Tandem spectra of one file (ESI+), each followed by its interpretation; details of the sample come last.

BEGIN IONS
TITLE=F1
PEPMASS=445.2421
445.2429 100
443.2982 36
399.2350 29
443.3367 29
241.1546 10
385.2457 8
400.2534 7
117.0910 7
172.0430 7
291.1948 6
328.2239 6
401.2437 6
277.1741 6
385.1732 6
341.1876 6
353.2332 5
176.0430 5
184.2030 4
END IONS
Neutral losses: CH2O2 to 399.2350. Fragments with one fitting formula: 117.0910 C6H13O2+. Elutes at 9.9 min.

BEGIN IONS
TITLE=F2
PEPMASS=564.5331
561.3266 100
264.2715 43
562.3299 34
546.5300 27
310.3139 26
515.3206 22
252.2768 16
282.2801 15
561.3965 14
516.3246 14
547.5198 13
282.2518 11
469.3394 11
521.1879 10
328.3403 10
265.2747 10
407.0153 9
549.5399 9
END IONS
Tentative composition C36H70NO3+. Much of the strong signal is not assigned to this ion. Elutes at 9.9 min.

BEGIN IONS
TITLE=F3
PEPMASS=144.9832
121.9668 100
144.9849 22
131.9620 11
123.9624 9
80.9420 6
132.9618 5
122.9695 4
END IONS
Likely inorganic or metal-containing ion. Confidence 0.80. Elutes at 10.0 min.

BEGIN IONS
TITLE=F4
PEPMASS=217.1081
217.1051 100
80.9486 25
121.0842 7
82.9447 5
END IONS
Likely inorganic or metal-containing ion. A better scan would help confirm this. Confidence 0.78. Elutes at 10.1 min.

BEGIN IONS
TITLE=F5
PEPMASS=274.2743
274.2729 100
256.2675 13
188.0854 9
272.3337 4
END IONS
Tentative composition C16H36NO2+. Elutes at 10.2 min.

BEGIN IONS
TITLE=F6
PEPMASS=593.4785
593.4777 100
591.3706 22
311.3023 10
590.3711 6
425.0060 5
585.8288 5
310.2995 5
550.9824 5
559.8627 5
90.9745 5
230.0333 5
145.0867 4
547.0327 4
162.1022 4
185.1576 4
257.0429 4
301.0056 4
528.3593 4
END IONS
Tentative composition C36H65O6+. A better scan would help confirm this. Elutes at 10.2 min.

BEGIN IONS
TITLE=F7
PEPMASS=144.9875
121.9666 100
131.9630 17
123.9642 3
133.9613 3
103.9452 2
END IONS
Likely inorganic or metal-containing ion. Confidence 0.80. Elutes at 10.3 min.

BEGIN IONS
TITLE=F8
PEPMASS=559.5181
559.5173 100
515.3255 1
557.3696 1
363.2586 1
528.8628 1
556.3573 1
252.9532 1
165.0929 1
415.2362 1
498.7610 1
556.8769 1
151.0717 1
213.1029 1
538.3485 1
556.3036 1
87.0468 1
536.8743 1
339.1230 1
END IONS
Tentative composition C34H68N2NaO2+. Another ion of the same compound would help confirm this. Elutes at 10.4 min.

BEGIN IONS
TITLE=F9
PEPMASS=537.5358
282.2801 100 C18H36NO+
537.5399 39 C34H69N2O2+ precursor
281.2952 21 C18H37N2+
283.2848 20
299.3088 19
300.3116 5
284.2899 3
254.2433 3
282.2374 3
310.3189 2
309.3235 2
282.2081 2
311.3093 2
535.8593 2
255.2566 1
286.2892 1
271.2763 1
155.0666 1
END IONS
[M+H]+ of C34H68N2O2; a weak lead is N-[2-(hexadecanoylamino)ethyl]hexadecanamide, CCCCCCCCCCCCCCCC(=O)NCCNC(=O)CCCCCCCCCCCCCCC or something close to it. Likely class: Fatty Acyls. Confidence 0.67. Elutes at 10.4 min.
Ranked candidates for C34H68N2O2 [M+H]+: N-[2-(hexadecanoylamino)ethyl]hexadecanamide, CCCCCCCCCCCCCCCC(=O)NCCNC(=O)CCCCCCCCCCCCCCC 67%; other 33%

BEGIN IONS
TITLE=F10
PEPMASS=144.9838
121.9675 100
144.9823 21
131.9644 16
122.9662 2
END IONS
Tentative composition C5H2N2NaS+. A better scan would help confirm this. Much of the strong signal is not assigned to this ion. Elutes at 10.4 min.

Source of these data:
Source: Homo sapiens
Mass spectrometer: maXis
Preparation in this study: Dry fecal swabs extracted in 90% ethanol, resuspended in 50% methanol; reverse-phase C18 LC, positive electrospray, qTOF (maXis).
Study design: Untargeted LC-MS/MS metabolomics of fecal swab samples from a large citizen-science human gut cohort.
Sample metadata: extract: 90% ethanol, resuspended in 50% methanol; material: feces; clinical group: healthy
Study: AmericanGut3K dataset
